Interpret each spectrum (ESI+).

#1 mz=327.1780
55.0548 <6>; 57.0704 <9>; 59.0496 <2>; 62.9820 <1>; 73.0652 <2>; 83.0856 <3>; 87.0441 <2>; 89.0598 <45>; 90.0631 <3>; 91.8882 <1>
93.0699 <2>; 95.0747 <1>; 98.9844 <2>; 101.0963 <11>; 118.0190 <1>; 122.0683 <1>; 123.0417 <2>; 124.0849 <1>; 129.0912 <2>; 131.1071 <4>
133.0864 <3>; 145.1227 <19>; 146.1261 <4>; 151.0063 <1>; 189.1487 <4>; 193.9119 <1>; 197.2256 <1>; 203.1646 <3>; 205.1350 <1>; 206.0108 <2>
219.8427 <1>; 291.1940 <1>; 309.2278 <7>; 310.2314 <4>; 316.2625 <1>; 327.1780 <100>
Best ion formula, uncertain: C15H28NaO6+. This scan alone may not settle the call. (p = 0.82). RT 207 s.

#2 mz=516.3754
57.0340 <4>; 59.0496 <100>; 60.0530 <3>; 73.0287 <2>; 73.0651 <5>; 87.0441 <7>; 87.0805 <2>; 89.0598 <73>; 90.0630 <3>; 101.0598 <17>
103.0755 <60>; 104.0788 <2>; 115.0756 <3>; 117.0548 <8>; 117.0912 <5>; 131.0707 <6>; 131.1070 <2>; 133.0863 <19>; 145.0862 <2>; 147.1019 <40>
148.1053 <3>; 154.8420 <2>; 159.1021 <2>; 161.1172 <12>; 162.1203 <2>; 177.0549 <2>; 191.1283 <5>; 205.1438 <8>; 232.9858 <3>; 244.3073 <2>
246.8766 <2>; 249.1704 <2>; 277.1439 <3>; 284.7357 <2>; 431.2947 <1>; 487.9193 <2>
Likely formula C24H50O10 ([M+NH4]+, ion C24H54NO10+). This scan alone may not settle the call. (p = 0.71). RT 208 s.

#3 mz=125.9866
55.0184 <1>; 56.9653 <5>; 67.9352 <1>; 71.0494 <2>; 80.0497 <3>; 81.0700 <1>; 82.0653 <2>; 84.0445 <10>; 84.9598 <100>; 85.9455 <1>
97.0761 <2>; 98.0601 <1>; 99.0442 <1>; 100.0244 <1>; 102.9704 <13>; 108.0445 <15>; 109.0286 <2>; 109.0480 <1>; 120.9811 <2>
Reads as calcium adduct ion (CaC3H4NO2+). (p = 0.65). RT 209 s.

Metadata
Organism: Homo sapiens
Mass spectrometer: Q Exactive
Study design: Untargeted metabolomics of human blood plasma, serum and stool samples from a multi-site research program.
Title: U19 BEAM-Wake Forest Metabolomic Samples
